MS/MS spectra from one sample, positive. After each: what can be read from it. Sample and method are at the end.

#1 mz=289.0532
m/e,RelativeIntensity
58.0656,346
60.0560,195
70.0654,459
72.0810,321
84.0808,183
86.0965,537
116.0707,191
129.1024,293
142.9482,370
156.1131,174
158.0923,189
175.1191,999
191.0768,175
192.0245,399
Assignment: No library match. Formula: undetermined. Losses from the precursor: H3PO4 to 191.0768. Fragments with one fitting formula: 86.0965 C5H12N+, 84.0808 C5H10N+, 72.0810 C4H10N+, 70.0654 C4H8N+, 58.0656 C3H8N+. It comes off at 0.3 min.

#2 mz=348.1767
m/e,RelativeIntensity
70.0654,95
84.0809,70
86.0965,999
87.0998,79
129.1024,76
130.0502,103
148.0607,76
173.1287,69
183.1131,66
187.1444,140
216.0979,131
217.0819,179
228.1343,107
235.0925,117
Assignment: [M+H]+ of C14H25N3O7; a weak lead is Ile-Asp-Thr, CCC(C)C(N)C(=O)NC(CC(=O)O)C(=O)NC(C(=O)O)C(C)O or something close to it. Likely class: Polypeptides. It comes off at 0.4 min.
Peaks:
  235.0925: C8H15N2O6+
  228.1343: C10H18N3O3+
  217.0819: C8H13N2O5+
  216.0979: C8H14N3O4+
  187.1444: C9H19N2O2+
  183.1131: C9H15N2O2+
  173.1287: C8H17N2O2+
  148.0607: C5H10NO4+
  130.0502: C5H8NO3+
  129.1024: C6H13N2O+
  86.0965: C5H12N+
  84.0809: C5H10N+
  70.0654: C4H8N+
Chance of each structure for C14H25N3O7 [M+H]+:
  Ile-Asp-Thr, CCC(C)C(N)C(=O)NC(CC(=O)O)C(=O)NC(C(=O)O)C(C)O 35%
  Leu-Asp-Thr, CC(C)CC(N)C(=O)NC(CC(=O)O)C(=O)NC(C(=O)O)C(C)O 5%
  other 60%

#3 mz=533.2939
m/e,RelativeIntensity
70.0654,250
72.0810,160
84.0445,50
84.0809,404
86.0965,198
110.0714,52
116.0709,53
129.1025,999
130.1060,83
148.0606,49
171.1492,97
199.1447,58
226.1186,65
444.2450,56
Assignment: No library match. Formula: undetermined. Fragments with one fitting formula: 171.1492 C9H19N2O+, 129.1025 C6H13N2O+, 116.0709 C5H10NO2+, 110.0714 C5H8N3+, 86.0965 C5H12N+, 84.0809 C5H10N+, 72.0810 C4H10N+, 70.0654 C4H8N+. It comes off at 0.4 min.

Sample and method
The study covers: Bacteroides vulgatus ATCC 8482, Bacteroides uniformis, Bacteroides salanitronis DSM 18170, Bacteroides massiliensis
MS platform: Q Exactive
Preparation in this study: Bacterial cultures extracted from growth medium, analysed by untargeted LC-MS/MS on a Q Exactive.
Strain: G010509575 | Faecalibacterium Prausnitzii ATCC 27768
Material: bacterial culture
Treatment: bile acids added
Time: 0 h
Dataset: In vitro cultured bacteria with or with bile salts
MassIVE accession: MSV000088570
